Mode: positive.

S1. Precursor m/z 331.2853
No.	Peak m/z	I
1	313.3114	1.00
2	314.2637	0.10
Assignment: Best ion formula, uncertain: C19H39O4+. A better scan would help confirm this. Much of the strong signal is not assigned to this ion. RT = 1496 s

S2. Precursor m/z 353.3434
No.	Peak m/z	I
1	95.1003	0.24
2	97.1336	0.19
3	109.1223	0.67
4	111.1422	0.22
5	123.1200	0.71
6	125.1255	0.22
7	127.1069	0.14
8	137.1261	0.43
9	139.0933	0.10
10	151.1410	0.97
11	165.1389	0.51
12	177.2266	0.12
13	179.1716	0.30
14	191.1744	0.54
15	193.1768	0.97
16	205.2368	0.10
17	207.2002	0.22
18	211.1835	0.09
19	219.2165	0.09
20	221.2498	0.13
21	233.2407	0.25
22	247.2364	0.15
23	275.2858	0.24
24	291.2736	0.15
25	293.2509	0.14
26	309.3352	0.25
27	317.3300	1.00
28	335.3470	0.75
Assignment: Ion formula C23H45O2+; adduct and structure open. A better scan would help confirm this. Much of the strong signal is not assigned to this ion. RT = 1428 s

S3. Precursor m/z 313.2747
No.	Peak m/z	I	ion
1	95.0858	0.11	C7H11+
2	97.1014	0.04	C7H13+
3	103.0756	0.02	C5H11O2+
4	109.1014	0.08	C8H13+
5	111.1171	0.01	C8H15+
6	117.0913	0.01	C6H13O2+
7	123.1171	0.05	C9H15+
8	125.1327	0.01	C9H17+
9	137.1327	0.02	C10H17+
10	151.1485	0.01	C11H19+
11	165.1639	0.01	C12H21+
12	187.1696	0.01	C11H23O2+
13	221.2266	0.01	C16H29+ loss of C3H8O3
14	239.2373	0.05	C16H31O+ loss of C3H6O2
15	257.2478	0.13	C16H33O2+ loss of C3H4O
16	268.2720	0.01
17	313.2742	1.00	precursor
Assignment: Probably MG 16:0, C19H38O4, as [M+H-H2O]+. (p = 0.74). RT = 1488 s

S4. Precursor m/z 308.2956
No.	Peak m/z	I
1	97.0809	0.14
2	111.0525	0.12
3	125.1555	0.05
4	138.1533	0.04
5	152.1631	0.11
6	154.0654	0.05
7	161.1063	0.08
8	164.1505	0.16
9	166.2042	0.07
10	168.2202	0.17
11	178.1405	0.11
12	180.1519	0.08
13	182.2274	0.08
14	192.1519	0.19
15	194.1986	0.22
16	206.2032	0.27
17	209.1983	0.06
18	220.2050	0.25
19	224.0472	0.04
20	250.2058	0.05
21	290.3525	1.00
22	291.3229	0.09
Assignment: Best ion formula, uncertain: C20H38NO+. A better scan would help confirm this. RT = 1473 s

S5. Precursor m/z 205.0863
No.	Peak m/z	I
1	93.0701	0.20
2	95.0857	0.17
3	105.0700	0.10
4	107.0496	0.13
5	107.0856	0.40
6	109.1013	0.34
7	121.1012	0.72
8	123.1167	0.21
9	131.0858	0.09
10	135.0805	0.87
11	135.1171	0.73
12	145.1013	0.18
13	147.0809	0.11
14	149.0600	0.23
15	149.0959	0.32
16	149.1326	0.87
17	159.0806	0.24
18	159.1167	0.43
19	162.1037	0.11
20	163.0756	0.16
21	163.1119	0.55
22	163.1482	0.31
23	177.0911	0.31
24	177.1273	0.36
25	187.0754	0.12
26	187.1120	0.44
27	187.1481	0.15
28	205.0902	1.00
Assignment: Ion formula C12H13O3+; adduct and structure open. RT = 1475 s

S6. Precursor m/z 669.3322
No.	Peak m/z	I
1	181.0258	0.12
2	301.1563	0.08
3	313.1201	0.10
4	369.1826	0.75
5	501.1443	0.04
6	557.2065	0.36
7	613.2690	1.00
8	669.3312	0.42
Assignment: Losses from the precursor: C4H8 to 613.2690. Ranked ion formulas (unconfirmed): C41H46N2NaO5+ 0.18. RT = 1518 s

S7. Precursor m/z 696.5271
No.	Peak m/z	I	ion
1	133.0860	0.15	C6H13O3+
2	309.2791	0.86	C20H37O2+
3	310.2822	1.00
Assignment: Ion formula C36H74NO11+; adduct and structure open. Likely class: Fatty Acyls. (p = 0.95). RT = 1470 s

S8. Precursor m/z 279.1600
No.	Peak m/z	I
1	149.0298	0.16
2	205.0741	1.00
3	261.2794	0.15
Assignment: Ion formula C16H23O4+; adduct and structure open. A better scan would help confirm this. Much of the strong signal is not assigned to this ion. RT = 1490 s

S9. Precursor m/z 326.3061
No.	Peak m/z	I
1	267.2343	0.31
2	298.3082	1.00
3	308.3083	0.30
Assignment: Ion formula C20H40NO2+; adduct and structure open. A better scan would help confirm this. RT = 1459 s

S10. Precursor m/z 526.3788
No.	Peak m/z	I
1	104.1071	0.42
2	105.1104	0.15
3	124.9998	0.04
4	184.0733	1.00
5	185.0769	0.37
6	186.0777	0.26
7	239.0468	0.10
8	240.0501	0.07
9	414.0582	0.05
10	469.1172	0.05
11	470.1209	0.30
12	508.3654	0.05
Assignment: Best ion formula, uncertain: C26H55NO7P+. The selected precursor is its M+2 isotope peak. (p = 0.84). RT = 1435 s

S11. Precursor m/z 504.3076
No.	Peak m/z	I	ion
1	120.9662	0.05
2	140.1435	0.39	C9H18N+
3	141.1468	0.16
4	341.3050	0.10	C21H41O3+
5	363.3232	0.11	C22H44NaO2+
6	364.3264	0.24
7	390.3365	0.15
8	391.3374	0.33
9	443.2538	0.12	C21H41NaO6P+ loss of C2H7NO
10	461.2640	1.00	C21H43NaO7P+ loss of C2H5N
Assignment: Probably LPE 18:0, C23H48NO7P, as [M+Na]+. (p = 0.85). RT = 1472 s

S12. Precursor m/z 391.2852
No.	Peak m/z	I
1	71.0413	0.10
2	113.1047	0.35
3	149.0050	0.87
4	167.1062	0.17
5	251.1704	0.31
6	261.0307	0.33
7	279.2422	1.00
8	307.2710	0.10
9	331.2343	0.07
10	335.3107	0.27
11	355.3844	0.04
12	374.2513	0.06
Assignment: Best ion formula, uncertain: C24H39O4+. A better scan would help confirm this. Much of the strong signal is not assigned to this ion. RT = 1525 s

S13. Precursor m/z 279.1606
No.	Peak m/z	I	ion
1	95.0856	0.54	C7H11+
2	97.0647	0.15	C6H9O+
3	107.0859	0.12	C8H11+
4	109.1010	0.51	C8H13+
5	119.0846	0.12	C9H11+
6	121.1010	0.36	C9H13+
7	123.0795	0.19	C8H11O+
8	123.1169	0.44	C9H15+
9	125.0601	0.13	C7H9O2+
10	125.0957	0.21	C8H13O+
11	135.0801	0.14	C9H11O+
12	135.1171	0.24	C10H15+
13	137.0961	0.30	C9H13O+
14	137.1328	0.18	C10H17+
15	139.0747	0.16	C8H11O2+
16	139.1121	0.20	C9H15O+
17	149.0233	1.00	C8H5O3+
18	149.1331	0.15	C11H17+
19	151.1487	0.22	C11H19+
20	153.0907	0.12	C9H13O2+
21	153.1259	0.14
22	165.1627	0.12	C12H21+
23	218.1887	0.16
24	223.1679	0.17	C14H23O2+ loss of C2O2
25	243.2118	0.13
26	261.1511	0.14
27	261.2202	0.46
28	261.2567	0.31
Assignment: Ion C16H23O4+, likely [M+H]+ of C16H22O4; structure open. Likely class: Benzene and substituted derivatives. (p = 0.93). RT = 1420 s.
Structure candidates for C16H22O4 [M+H]+, most likely first: Dibutyl phthalate, CCCCOC(=O)c1ccccc1C(=O)OCCCC, p=0.20; Diisobutyl phthalate, CC(C)COC(=O)c1ccccc1C(=O)OCC(C)C, p=0.11; MEHP, CCCCC(CC)COC(=O)c1ccccc1C(=O)O, p=0.06; Octyl hydrogen phthalate, CCCCCCCCOC(=O)c1ccccc1C(=O)O, p=0.04; something else, p=0.59

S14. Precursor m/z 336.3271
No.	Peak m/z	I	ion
1	95.0857	0.22	C7H11+
2	97.1014	0.14	C7H13+
3	109.1013	0.20	C8H13+
4	111.1171	0.08	C8H15+
5	114.0915	0.10	C6H12NO+
6	121.1013	0.12	C9H13+
7	123.1170	0.15	C9H15+
8	128.1071	0.11	C7H14NO+
9	133.1013	0.07	C10H13+
10	135.1169	0.12	C10H15+
11	137.1326	0.09	C10H17+
12	142.1228	0.08	C8H16NO+
13	147.1169	0.07	C11H15+
14	149.1326	0.10	C11H17+
15	151.1482	0.06	C11H19+
16	156.1386	0.06	C9H18NO+
17	161.1327	0.09	C12H17+
18	163.1483	0.06	C12H19+
19	175.1482	0.08	C13H19+
20	184.1696	0.06	C11H22NO+
21	189.1639	0.05
22	221.2265	0.06	C16H29+
23	235.2419	0.05	C17H31+
24	240.2321	0.05	C15H30NO+ loss of C7H12
25	254.2480	0.05	C16H32NO+ loss of C6H10
26	301.2891	0.59	C22H37+ loss of H2O + NH3
27	319.3000	1.00	C22H39O+ loss of NH3
28	336.3269	0.91	precursor
Assignment: Ion formula C22H42NO+; adduct and structure open. (p = 0.99). RT = 1455 s

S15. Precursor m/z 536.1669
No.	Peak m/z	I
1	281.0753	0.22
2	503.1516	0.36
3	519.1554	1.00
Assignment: Likely siloxane background ion. A better scan would help confirm this. (p = 0.93). RT = 1437 s

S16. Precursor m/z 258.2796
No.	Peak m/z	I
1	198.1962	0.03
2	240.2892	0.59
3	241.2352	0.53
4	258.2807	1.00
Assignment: Best ion formula, uncertain: C16H36NO+. A better scan would help confirm this. RT = 1469 s

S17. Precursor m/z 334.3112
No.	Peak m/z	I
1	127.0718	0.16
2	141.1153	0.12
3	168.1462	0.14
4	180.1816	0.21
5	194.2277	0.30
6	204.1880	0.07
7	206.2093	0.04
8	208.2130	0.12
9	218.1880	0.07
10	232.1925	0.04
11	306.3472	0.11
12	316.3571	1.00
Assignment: Best ion formula, uncertain: C22H40NO+. A better scan would help confirm this. Much of the strong signal is not assigned to this ion. RT = 1516 s

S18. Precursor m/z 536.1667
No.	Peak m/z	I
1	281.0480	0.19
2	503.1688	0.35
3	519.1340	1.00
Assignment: Likely siloxane background ion. A better scan would help confirm this. (p = 0.93). RT = 1501 s

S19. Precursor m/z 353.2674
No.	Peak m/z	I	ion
1	95.0857	0.08	C7H11+
2	97.1014	0.08	C7H13+
3	107.0855	0.01	C8H11+
4	109.1013	0.17	C8H13+
5	111.1170	0.09	C8H15+
6	121.1013	0.02	C9H13+
7	123.1170	0.12	C9H15+
8	125.0962	0.01	C8H13O+
9	125.1324	0.03	C9H17+
10	127.1118	0.04	C8H15O+
11	135.1169	0.02	C10H15+
12	137.1326	0.07	C10H17+
13	149.1325	0.04	C11H17+
14	151.1483	0.11	C11H19+
15	163.1482	0.02	C12H19+
16	165.1639	0.03	C12H21+
17	167.1431	0.01	C11H19O+
18	177.1636	0.02	C13H21+
19	179.1796	0.01	C13H23+
20	191.1795	0.05	C14H23+
21	193.1951	0.02	C14H25+
22	205.1956	0.01
23	207.2109	0.01	C15H27+
24	233.2263	0.01	C17H29+
25	265.1418	0.01
26	317.3192	0.01
27	335.2932	0.01
28	353.2667	1.00	precursor
Assignment: Best ion formula, uncertain: C19H38NaO4+. Another ion of the same compound would help confirm this. (p = 0.81). RT = 1485 s

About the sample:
Species: Homo sapiens
Mass spectrometer: LTQ Orbitrap Velos
Material: primary lung fibroblasts
Time: 12 h
Method: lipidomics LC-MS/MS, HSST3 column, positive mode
Treatment: mock infection (control)
Study: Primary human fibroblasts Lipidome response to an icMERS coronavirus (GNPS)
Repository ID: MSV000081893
